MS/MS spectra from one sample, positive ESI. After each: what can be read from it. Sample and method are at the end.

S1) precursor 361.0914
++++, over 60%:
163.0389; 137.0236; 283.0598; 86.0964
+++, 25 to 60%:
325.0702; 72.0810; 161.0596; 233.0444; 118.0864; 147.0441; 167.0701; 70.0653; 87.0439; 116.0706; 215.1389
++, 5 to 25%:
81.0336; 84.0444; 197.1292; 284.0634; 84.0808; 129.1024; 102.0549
Neutral losses: 2 H2O to 325.0702. Fragments with one fitting formula: 129.1024 C6H13N2O+, 118.0864 C5H12NO2+, 116.0706 C5H10NO2+, 102.0549 C4H8NO2+, 87.0439 C4H7O2+, 86.0964 C5H12N+, 84.0808 C5H10N+, 84.0444 C4H6NO+, 81.0336 C5H5O+, 72.0810 C4H10N+, 70.0653 C4H8N+. tR 2.2 min.

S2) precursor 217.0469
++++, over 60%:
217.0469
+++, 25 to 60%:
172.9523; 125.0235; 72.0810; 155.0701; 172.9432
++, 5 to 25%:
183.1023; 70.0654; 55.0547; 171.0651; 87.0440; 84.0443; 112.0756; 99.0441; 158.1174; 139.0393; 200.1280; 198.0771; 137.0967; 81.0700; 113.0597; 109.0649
Fragments with one fitting formula: 139.0393 C7H7O3+, 125.0235 C6H5O3+, 113.0597 C6H9O2+, 112.0756 C6H10NO+, 109.0649 C7H9O+, 99.0441 C5H7O2+, 87.0440 C4H7O2+, 84.0443 C4H6NO+, 81.0700 C6H9+, 72.0810 C4H10N+, 70.0654 C4H8N+, 55.0547 C4H7+. tR 1.0 min.

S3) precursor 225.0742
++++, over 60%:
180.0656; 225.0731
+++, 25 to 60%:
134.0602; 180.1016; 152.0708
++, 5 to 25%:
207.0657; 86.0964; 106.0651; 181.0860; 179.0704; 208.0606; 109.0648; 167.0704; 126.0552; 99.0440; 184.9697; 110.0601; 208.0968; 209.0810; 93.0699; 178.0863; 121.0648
Fragments with one fitting formula: 167.0704 C9H11O3+, 152.0708 C8H10NO2+, 121.0648 C8H9O+, 109.0648 C7H9O+, 106.0651 C7H8N+, 99.0440 C5H7O2+, 93.0699 C7H9+. tR 2.0 min.

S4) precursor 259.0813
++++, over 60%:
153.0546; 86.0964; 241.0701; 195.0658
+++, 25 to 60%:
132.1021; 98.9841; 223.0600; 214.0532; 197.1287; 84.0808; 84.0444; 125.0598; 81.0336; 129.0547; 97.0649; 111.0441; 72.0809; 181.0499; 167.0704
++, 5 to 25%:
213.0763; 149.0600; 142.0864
Neutral losses: H2O to 241.0701, 2 H2O to 223.0600, CH2O2 to 213.0763, CH2O2 + H2O to 195.0658. Fragments with one fitting formula: 167.0704 C9H11O3+, 153.0546 C8H9O3+, 129.0547 C6H9O3+, 125.0598 C7H9O2+, 111.0441 C6H7O2+, 97.0649 C6H9O+, 84.0808 C5H10N+, 84.0444 C4H6NO+, 81.0336 C5H5O+, 72.0809 C4H10N+. tR 1.3 min.

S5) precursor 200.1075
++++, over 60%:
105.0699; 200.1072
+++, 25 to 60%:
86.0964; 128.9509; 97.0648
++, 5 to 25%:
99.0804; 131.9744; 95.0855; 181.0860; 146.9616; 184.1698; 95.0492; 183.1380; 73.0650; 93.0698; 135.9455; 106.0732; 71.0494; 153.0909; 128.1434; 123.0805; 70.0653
Ion formula probably C13H14NO+. Confidence 0.73. tR 2.2 min.
Peak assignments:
- 200.1072 precursor
- 123.0805 C8H11O+ (loss of C5H3N)
- 105.0699 C8H9+ (loss of C5H5NO)
- 97.0648 C6H9O+
- 95.0855 C7H11+
- 95.0492 C6H7O+
- 93.0698 C7H9+
- 73.0650 C4H9O+
- 71.0494 C4H7O+
- 70.0653 C4H8N+

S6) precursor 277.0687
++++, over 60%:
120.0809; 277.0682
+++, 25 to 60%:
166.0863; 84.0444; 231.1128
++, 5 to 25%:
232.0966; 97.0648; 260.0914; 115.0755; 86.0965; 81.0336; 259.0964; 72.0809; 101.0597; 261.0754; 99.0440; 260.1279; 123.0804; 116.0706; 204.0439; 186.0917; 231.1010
Fragments with one fitting formula: 123.0804 C8H11O+, 116.0706 C5H10NO2+, 115.0755 C6H11O2+, 101.0597 C5H9O2+, 99.0440 C5H7O2+, 97.0648 C6H9O+, 86.0965 C5H12N+, 84.0444 C4H6NO+, 81.0336 C5H5O+, 72.0809 C4H10N+. tR 2.7 min.

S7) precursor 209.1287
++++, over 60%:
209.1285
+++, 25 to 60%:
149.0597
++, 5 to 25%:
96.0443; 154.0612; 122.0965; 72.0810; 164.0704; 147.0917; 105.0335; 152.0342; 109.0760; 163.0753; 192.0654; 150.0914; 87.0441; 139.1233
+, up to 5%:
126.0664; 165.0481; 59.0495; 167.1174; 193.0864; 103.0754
Ion formula probably C11H17N2O2+. Confidence 0.64. tR 1.4 min.
Peak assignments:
- 209.1285 precursor
- 167.1174 C9H15N2O+ (loss of C2H2O)
- 164.0704 C9H10NO2+ (loss of C2H7N)
- 163.0753 C10H11O2+ (loss of CH6N2)
- 150.0914 C9H12NO+ (loss of C2H5NO)
- 149.0597 C9H9O2+ (loss of C2H8N2)
- 147.0917 C9H11N2+ (loss of C2H6O2)
- 139.1233 C8H15N2+ (loss of C3H2O2)
- 122.0965 C8H12N+ (loss of C3H5NO2)
- 109.0760 C6H9N2+
- 105.0335 C7H5O+
- 103.0754 C5H11O2+
- 96.0443 C5H6NO+
- 87.0441 C4H7O2+
- 72.0810 C4H10N+
- 59.0495 C3H7O+

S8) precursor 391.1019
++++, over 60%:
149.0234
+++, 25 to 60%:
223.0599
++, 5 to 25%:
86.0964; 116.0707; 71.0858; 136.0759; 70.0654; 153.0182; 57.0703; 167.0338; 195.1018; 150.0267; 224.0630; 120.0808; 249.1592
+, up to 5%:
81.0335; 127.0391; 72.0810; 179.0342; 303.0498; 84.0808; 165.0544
Fragments with one fitting formula: 136.0759 C8H10NO+, 120.0808 C8H10N+, 116.0707 C5H10NO2+, 86.0964 C5H12N+, 71.0858 C5H11+, 70.0654 C4H8N+, 57.0703 C4H9+. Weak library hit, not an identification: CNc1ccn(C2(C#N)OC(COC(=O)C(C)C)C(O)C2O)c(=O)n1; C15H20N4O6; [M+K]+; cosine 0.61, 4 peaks. tR 2.3 min.

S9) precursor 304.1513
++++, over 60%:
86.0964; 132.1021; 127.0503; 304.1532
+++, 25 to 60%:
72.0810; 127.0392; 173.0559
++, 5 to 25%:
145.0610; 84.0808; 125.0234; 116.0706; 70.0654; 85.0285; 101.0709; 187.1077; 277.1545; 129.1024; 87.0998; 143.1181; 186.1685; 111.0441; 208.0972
Fragments with one fitting formula: 173.0559 C6H9N2O4+, 145.0610 C5H9N2O3+, 143.1181 C7H15N2O+, 132.1021 C6H14NO2+, 129.1024 C6H13N2O+, 127.0503 C5H7N2O2+, 127.0392 C6H7O3+, 125.0234 C6H5O3+, 116.0706 C5H10NO2+, 111.0441 C6H7O2+, 101.0709 C4H9N2O+, 86.0964 C5H12N+, 85.0285 C4H5O2+, 84.0808 C5H10N+, 72.0810 C4H10N+, 70.0654 C4H8N+. tR 0.7 min.

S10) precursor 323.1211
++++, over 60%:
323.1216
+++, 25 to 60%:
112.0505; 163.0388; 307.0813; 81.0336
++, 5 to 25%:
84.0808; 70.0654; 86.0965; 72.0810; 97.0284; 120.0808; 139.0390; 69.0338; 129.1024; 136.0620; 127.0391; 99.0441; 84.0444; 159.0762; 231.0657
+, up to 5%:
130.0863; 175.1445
Fragments with one fitting formula: 159.0762 C6H11N2O3+, 139.0390 C7H7O3+, 136.0620 C5H6N5+, 130.0863 C6H12NO2+, 129.1024 C6H13N2O+, 127.0391 C6H7O3+, 120.0808 C8H10N+, 112.0505 C4H6N3O+, 99.0441 C5H7O2+, 97.0284 C5H5O2+, 86.0965 C5H12N+, 84.0808 C5H10N+, 84.0444 C4H6NO+, 81.0336 C5H5O+, 72.0810 C4H10N+, 70.0654 C4H8N+, 69.0338 C4H5O+. tR 0.8 min.

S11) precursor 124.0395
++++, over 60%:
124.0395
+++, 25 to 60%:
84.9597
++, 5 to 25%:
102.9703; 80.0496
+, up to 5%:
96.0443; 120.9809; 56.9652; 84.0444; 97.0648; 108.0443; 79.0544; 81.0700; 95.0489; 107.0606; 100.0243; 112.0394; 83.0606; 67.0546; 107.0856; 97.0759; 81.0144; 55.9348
Ion formula probably C6H6NO2+. May be an in-source fragment. tR 1.9 min.

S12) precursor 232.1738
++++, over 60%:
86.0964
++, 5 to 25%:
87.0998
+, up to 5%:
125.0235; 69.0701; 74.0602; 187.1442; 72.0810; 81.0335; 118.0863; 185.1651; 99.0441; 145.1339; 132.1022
[M+H]+ of C11H22N2O3; a weak lead is H-Ile-Val-OH, CCC(C)C(N)C(=O)NC(C(=O)O)C(C)C or something close to it. The selected precursor is its M+1 isotope peak. Confidence 0.54. tR 0.7 min.

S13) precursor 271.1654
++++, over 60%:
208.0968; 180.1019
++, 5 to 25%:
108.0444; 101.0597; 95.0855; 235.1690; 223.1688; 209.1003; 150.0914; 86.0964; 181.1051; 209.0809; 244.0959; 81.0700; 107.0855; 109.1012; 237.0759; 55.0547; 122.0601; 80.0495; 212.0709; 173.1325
Ion formula probably C13H23N2O4+. Confidence 0.51. tR 2.6 min.
Peak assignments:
- 208.0968 C11H14NO3+ (loss of C2H9NO)
- 180.1019 C10H14NO2+ (loss of C3H9NO2)
- 150.0914 C9H12NO+
- 122.0601 C7H8NO+
- 109.1012 C8H13+
- 108.0444 C6H6NO+
- 107.0855 C8H11+
- 101.0597 C5H9O2+
- 95.0855 C7H11+
- 86.0964 C5H12N+
- 81.0700 C6H9+
- 80.0495 C5H6N+
- 55.0547 C4H7+

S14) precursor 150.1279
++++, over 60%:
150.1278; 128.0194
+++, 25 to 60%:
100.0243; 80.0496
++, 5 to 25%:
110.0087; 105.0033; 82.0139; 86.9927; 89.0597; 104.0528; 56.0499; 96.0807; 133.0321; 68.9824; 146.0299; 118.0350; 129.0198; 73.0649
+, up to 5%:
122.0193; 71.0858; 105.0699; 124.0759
Ion formula probably C10H16N+. The call may need more than this one scan. Some main peaks are unassigned, so the spectrum may be mixed. tR 0.9 min.

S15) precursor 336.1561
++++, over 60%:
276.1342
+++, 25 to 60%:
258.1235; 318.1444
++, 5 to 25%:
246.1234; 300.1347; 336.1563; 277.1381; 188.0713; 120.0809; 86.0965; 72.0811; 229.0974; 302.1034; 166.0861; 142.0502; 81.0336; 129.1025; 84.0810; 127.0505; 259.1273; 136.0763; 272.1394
Neutral losses: 2 H2O to 300.1347, C2H4O2 to 276.1342. Tentative formulas, best first: C16H22N3O5+ 0.68. The first would be C16H21N3O5 as [M+H]+. Under C16H22N3O5+: fragments: 318.1444 C16H20N3O4+, 300.1347 C16H18N3O3+, 276.1342 C14H18N3O3+, 272.1394 C15H18N3O2+, 258.1235 C14H16N3O2+, 246.1234 C13H16N3O2+, 229.0974 C13H13N2O2+, 188.0713 C11H10NO2+, 166.0861 C9H12NO2+, 142.0502 C6H8NO3+, 136.0763 C8H10NO+, 129.1025 C6H13N2O+, 127.0505 C5H7N2O2+, 120.0809 C8H10N+, 86.0965 C5H12N+, 84.0810 C5H10N+, 81.0336 C5H5O+, 72.0811 C4H10N+. tR 1.2 min.

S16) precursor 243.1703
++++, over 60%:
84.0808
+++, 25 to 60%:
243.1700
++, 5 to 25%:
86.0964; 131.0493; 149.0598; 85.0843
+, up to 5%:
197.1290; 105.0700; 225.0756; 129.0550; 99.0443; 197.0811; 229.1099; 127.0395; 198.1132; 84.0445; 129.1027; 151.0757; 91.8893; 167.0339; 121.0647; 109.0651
C12H23N2O3+; most likely C12H22N2O3 as [M+H]+. No structure assigned. Class: Carboxylic acids and derivatives. Confidence 0.84. tR 1.9 min.
Peak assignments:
- 243.1700 precursor
- 197.1290 C10H17N2O2+ (loss of C2H6O)
- 131.0493 C9H7O+
- 86.0964 C5H12N+
- 84.0808 C5H10N+

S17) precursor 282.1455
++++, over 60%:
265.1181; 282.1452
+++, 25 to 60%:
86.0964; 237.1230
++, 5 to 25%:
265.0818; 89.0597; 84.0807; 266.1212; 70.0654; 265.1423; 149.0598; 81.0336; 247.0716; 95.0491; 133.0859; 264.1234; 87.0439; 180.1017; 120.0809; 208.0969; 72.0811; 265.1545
Neutral losses: NH3 to 265.1181. Tentative formulas, best first: C13H20N3O4+ 0.65. The first would be C13H19N3O4 as [M+H]+. Under C13H20N3O4+: assigned ions: 265.1181 C13H17N2O4+, 237.1230 C12H17N2O3+, 208.0969 C11H14NO3+, 180.1017 C10H14NO2+, 149.0598 C9H9O2+, 133.0859 C6H13O3+, 120.0809 C8H10N+, 95.0491 C6H7O+, 89.0597 C4H9O2+, 87.0439 C4H7O2+, 86.0964 C5H12N+, 84.0807 C5H10N+, 81.0336 C5H5O+, 72.0811 C4H10N+, 70.0654 C4H8N+. tR 2.1 min.

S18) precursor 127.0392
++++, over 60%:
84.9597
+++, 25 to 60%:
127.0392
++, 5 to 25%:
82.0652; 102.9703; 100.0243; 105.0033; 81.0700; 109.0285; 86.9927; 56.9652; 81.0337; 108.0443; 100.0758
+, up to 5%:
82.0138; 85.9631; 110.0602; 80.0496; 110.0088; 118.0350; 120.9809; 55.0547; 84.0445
Ion formula probably C6H7O3+. Another ion of the same compound would help confirm this. Some main peaks are unassigned, so the spectrum may be mixed. tR 2.0 min.

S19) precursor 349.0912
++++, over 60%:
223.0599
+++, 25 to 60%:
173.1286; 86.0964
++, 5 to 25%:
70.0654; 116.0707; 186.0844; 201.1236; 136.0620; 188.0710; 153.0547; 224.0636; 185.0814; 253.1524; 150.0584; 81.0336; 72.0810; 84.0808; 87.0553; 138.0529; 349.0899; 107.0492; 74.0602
Fragments with one fitting formula: 173.1286 C8H17N2O2+, 153.0547 C8H9O3+, 136.0620 C5H6N5+, 116.0707 C5H10NO2+, 107.0492 C7H7O+, 87.0553 C3H7N2O+, 86.0964 C5H12N+, 84.0808 C5H10N+, 81.0336 C5H5O+, 74.0602 C3H8NO+, 72.0810 C4H10N+, 70.0654 C4H8N+. tR 2.0 min.

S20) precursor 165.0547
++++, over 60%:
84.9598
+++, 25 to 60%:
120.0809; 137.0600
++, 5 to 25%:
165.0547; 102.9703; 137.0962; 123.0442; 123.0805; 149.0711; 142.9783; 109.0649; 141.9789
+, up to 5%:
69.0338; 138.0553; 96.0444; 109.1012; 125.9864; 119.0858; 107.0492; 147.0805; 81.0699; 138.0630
Neutral losses: CO to 137.0600. Fragments with one fitting formula: 137.0600 C8H9O2+, 123.0442 C7H7O2+, 109.0649 C7H9O+. tR 1.6 min.

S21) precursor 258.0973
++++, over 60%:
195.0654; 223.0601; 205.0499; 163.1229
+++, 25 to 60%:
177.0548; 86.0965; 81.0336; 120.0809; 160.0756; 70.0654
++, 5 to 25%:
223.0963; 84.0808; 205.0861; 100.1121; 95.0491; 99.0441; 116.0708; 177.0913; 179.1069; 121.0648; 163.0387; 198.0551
C11H16NO6+; most likely C11H15NO6 as [M+H]+. No structure assigned. A better scan would help confirm this. Confidence 0.84. tR 2.2 min.
Ranked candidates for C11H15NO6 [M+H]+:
- 0.30 [2-hydroxy-3-(4-hydroxy-2-methoxyphenoxy)propyl] carbamate, COc1cc(O)ccc1OCC(O)COC(N)=O
- 0.70 not listed
Peak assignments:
- 223.0601 C11H11O5+ (loss of H2O + NH3)
- 205.0499 C11H9O4+ (loss of 2 H2O + NH3)
- 195.0654 C10H11O4+ (loss of CH5NO2)
- 177.0548 C10H9O3+ (loss of CH7NO3)
- 163.0387 C9H7O3+ (loss of C2H9NO3)
- 160.0756 C10H10NO+ (loss of CH6O5)
- 121.0648 C8H9O+
- 120.0809 C8H10N+
- 116.0708 C5H10NO2+
- 99.0441 C5H7O2+
- 95.0491 C6H7O+
- 86.0965 C5H12N+
- 84.0808 C5H10N+
- 81.0336 C5H5O+
- 70.0654 C4H8N+

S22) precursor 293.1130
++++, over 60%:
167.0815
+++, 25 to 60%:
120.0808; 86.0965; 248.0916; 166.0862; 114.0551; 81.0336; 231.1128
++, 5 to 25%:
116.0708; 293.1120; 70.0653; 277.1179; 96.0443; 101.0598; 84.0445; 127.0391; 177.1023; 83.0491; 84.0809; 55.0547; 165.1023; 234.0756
C14H17N2O5+; most likely C14H16N2O5 as [M+H]+. No structure assigned. Confidence 0.87. tR 1.2 min.
Peak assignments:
- 293.1120 precursor
- 248.0916 C13H14NO4+ (loss of CH3NO)
- 234.0756 C12H12NO4+ (loss of C2H5NO)
- 231.1128 C13H15N2O2+ (loss of CH2O3)
- 177.1023 C10H13N2O+
- 167.0815 C8H11N2O2+
- 166.0862 C9H12NO2+
- 165.1023 C9H13N2O+
- 127.0391 C6H7O3+
- 120.0808 C8H10N+
- 116.0708 C5H10NO2+
- 114.0551 C5H8NO2+
- 101.0598 C5H9O2+
- 96.0443 C5H6NO+
- 86.0965 C5H12N+
- 84.0809 C5H10N+
- 84.0445 C4H6NO+
- 83.0491 C5H7O+
- 81.0336 C5H5O+
- 70.0653 C4H8N+
- 55.0547 C4H7+
